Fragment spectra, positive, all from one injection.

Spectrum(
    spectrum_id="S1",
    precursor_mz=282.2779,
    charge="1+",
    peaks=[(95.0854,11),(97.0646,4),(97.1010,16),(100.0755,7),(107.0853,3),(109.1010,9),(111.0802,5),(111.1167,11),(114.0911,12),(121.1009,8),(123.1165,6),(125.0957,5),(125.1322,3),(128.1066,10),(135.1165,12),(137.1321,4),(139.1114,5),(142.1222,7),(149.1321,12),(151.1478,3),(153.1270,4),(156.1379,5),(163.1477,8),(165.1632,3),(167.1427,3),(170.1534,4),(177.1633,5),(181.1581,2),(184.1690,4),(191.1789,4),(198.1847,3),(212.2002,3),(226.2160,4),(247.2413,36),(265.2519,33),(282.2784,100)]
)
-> Tentatively the lipid FA 18:1 amide (C18H35NO, [M+H]+). Estimated probability 0.50. Retention 25.4 min.
Assigned peaks: 95.0854 C7H11+ | 97.0646 C6H9O+ | 97.1010 C7H13+ | 100.0755 C5H10NO+ | 107.0853 C8H11+ | 109.1010 C8H13+ | 111.0802 C7H11O+ | 111.1167 C8H15+ | 114.0911 C6H12NO+ | 121.1009 C9H13+ | 123.1165 C9H15+ | 125.0957 C8H13O+ | 125.1322 C9H17+ | 128.1066 C7H14NO+ | 135.1165 C10H15+ | 137.1321 C10H17+ | 139.1114 C9H15O+ | 142.1222 C8H16NO+ | 149.1321 C11H17+ | 151.1478 C11H19+ | 153.1270 C10H17O+ | 156.1379 C9H18NO+ | 165.1632 C12H21+ | 167.1427 C11H19O+ | 170.1534 C10H20NO+ | 181.1581 C12H21O+ | 184.1690 C11H22NO+ loss of C7H14 | 198.1847 C12H24NO+ loss of C6H12 | 212.2002 C13H26NO+ loss of C5H10 | 226.2160 C14H28NO+ loss of C4H8 | 247.2413 C18H31+ loss of H2O + NH3 | 265.2519 C18H33O+ loss of NH3 | 282.2784 precursor

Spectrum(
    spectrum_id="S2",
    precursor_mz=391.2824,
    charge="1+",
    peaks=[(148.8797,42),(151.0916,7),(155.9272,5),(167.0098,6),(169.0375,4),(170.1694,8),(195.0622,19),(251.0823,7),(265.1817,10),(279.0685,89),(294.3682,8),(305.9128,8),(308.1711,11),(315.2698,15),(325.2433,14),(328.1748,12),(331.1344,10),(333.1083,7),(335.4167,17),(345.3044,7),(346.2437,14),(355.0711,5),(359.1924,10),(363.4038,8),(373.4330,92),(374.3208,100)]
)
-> Tentative composition C24H39O4+. This scan alone may not settle the call. Retention 25.5 min.

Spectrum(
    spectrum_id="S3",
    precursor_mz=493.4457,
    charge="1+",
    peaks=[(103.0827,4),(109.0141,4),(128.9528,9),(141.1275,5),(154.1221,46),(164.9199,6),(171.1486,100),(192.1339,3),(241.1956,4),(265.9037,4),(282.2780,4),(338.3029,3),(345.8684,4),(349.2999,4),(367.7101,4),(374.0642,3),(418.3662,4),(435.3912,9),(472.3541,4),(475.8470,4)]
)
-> Fragments with one fitting formula: 141.1275 C9H17O+. Candidate ion formulas, none certain: C29H57N4O2+ 0.33. Retention 25.5 min.

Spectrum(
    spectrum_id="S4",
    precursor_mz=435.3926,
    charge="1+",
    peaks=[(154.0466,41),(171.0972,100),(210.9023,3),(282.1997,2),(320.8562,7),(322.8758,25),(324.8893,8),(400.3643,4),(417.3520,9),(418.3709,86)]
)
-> Tentative composition C27H51N2O2+. This scan alone may not settle the call. Some main peaks are unassigned, so the spectrum may be mixed. Retention 25.5 min.

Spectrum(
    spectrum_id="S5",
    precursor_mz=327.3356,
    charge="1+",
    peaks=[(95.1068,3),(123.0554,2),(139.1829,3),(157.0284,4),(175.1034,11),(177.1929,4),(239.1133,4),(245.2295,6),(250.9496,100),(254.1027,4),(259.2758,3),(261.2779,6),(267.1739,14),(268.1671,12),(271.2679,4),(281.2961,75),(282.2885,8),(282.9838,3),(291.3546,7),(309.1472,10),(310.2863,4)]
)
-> The ion is C20H43N2O+. This scan alone may not settle the call. Some main peaks are unassigned, so the spectrum may be mixed. Retention 25.5 min.

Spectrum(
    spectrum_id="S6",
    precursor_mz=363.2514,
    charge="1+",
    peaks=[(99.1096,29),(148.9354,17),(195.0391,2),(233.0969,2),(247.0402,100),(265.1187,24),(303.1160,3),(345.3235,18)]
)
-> Tentative composition C22H35O4+. This scan alone may not settle the call. Some main peaks are unassigned, so the spectrum may be mixed. Retention 25.7 min.

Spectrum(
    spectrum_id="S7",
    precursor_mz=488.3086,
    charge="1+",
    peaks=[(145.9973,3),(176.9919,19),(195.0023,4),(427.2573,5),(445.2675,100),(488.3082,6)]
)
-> Probably LPE O-18:1, C23H48NO6P, as [M+Na]+. Estimated probability 0.72. Retention 25.9 min.
Assigned peaks: 176.9919 C3H7NaO5P+ | 427.2573 C21H41NaO5P+ loss of C2H7NO | 445.2675 C21H43NaO6P+ loss of C2H5N | 488.3082 precursor

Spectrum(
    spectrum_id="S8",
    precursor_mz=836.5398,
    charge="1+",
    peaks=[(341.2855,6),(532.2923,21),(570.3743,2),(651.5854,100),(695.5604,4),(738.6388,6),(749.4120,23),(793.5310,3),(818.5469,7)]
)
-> Ion C46H79NO10P+, likely [M+H]+ of C46H78NO10P; structure open. Class: Glycerophospholipids. This scan alone may not settle the call. Estimated probability 0.93. Retention 26.0 min.
Assigned peaks: 532.2923 C30H45O6P+•

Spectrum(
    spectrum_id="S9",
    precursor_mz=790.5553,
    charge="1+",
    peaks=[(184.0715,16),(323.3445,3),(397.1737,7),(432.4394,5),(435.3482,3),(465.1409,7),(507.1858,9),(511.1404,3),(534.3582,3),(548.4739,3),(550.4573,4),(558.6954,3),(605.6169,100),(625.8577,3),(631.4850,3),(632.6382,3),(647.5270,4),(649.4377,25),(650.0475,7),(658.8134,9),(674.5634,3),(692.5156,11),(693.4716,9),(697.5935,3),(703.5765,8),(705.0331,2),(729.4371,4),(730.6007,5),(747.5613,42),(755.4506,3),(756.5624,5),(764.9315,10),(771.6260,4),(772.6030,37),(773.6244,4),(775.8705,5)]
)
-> Tentative composition C42H81NO10P+. Some main peaks are unassigned, so the spectrum may be mixed. Retention 26.0 min.

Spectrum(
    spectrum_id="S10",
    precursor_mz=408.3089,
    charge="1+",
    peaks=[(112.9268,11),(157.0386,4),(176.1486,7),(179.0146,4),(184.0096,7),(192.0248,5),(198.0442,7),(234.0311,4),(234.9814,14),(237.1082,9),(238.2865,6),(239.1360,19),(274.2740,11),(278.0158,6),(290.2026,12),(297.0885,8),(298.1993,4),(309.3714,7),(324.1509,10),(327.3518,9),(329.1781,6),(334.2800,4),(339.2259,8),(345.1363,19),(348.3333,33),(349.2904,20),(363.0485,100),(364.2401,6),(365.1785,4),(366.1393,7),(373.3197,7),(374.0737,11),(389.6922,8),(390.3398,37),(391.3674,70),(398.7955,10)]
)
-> Tentative composition C24H42NO4+. Some main peaks are unassigned, so the spectrum may be mixed. Retention 26.2 min.

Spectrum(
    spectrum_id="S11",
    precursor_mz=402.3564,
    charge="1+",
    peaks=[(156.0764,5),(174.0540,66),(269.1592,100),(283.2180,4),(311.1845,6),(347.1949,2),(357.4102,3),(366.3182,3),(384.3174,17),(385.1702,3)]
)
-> The ion is C23H48NO4+. This scan alone may not settle the call. Retention 26.3 min.

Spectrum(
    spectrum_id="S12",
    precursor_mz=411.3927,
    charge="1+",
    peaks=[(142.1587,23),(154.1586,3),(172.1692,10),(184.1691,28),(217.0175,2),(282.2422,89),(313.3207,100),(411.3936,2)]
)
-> Ion C25H51N2O2+, likely [M+H]+ of C25H50N2O2; structure open. Class: Fatty Acyls. Estimated probability 0.72. Retention 26.4 min.
Assigned peaks: 142.1587 C9H20N+ | 172.1692 C10H22NO+ | 184.1691 C11H22NO+ | 282.2422 C17H32NO2+ | 313.3207 C19H41N2O+ loss of C6H10O | 411.3936 precursor

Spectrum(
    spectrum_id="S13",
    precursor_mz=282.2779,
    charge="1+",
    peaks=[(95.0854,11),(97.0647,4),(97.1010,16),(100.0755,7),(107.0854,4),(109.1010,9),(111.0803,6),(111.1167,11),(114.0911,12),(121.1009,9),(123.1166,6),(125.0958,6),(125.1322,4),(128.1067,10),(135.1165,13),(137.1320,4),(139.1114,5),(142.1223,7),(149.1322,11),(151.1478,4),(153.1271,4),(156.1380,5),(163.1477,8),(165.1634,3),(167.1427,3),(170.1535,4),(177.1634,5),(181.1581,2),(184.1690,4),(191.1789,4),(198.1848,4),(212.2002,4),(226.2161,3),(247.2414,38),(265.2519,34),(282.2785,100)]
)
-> Tentatively the lipid FA 18:1 amide (C18H35NO, [M+H]+). Estimated probability 0.53. Retention 26.5 min.
Assigned peaks: 95.0854 C7H11+ | 97.0647 C6H9O+ | 97.1010 C7H13+ | 100.0755 C5H10NO+ | 107.0854 C8H11+ | 109.1010 C8H13+ | 111.0803 C7H11O+ | 111.1167 C8H15+ | 114.0911 C6H12NO+ | 121.1009 C9H13+ | 123.1166 C9H15+ | 125.0958 C8H13O+ | 125.1322 C9H17+ | 128.1067 C7H14NO+ | 135.1165 C10H15+ | 137.1320 C10H17+ | 139.1114 C9H15O+ | 142.1223 C8H16NO+ | 149.1322 C11H17+ | 151.1478 C11H19+ | 153.1271 C10H17O+ | 156.1380 C9H18NO+ | 165.1634 C12H21+ | 167.1427 C11H19O+ | 170.1535 C10H20NO+ | 181.1581 C12H21O+ | 184.1690 C11H22NO+ loss of C7H14 | 198.1848 C12H24NO+ loss of C6H12 | 212.2002 C13H26NO+ loss of C5H10 | 226.2161 C14H28NO+ loss of C4H8 | 247.2414 C18H31+ loss of H2O + NH3 | 265.2519 C18H33O+ loss of NH3 | 282.2785 precursor

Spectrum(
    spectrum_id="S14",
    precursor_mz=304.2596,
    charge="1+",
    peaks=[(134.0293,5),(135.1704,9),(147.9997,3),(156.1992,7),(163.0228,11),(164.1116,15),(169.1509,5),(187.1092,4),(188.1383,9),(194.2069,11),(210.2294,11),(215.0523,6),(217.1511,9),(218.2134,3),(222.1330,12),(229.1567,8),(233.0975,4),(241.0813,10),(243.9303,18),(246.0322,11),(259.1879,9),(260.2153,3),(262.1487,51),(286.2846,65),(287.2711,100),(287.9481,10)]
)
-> The ion is C18H35NNaO+. This ion alone may not settle the call. Retention 26.5 min.

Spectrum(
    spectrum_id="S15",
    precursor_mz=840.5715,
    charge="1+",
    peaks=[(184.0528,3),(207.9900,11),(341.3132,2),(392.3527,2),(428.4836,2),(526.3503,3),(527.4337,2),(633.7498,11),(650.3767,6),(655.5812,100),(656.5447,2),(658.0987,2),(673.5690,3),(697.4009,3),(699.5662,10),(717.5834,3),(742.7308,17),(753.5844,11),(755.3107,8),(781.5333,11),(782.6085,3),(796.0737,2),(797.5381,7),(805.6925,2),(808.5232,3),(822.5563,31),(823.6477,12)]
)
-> Tentative composition C46H83NO10P+. Estimated probability 0.53. Retention 26.7 min.
Assigned peaks: 699.5662 C41H80O6P+ | 781.5333 C44H78O9P+ loss of C2H5NO

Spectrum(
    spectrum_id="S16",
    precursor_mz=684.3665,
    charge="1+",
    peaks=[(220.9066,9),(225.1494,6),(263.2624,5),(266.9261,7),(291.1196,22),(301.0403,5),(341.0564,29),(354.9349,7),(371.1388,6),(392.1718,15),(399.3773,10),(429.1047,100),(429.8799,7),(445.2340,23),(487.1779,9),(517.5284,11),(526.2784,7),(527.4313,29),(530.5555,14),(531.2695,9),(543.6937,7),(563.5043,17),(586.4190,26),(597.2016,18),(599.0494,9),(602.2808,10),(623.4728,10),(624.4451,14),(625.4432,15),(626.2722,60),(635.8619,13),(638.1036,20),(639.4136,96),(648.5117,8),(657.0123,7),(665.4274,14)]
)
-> Likely siloxane background ion. This scan alone may not settle the call. Estimated probability 0.93. Retention 26.8 min.

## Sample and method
Organism or sample type: Mus musculus
Instrument: LTQ Orbitrap Velos
Extract: MPLEx chloroform/methanol, lipid phase
Method: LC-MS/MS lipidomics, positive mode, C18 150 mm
Time: 4 days
Strain: C57BL/6J
Material: brain cortex
Treatment: wild-type West Nile virus
Data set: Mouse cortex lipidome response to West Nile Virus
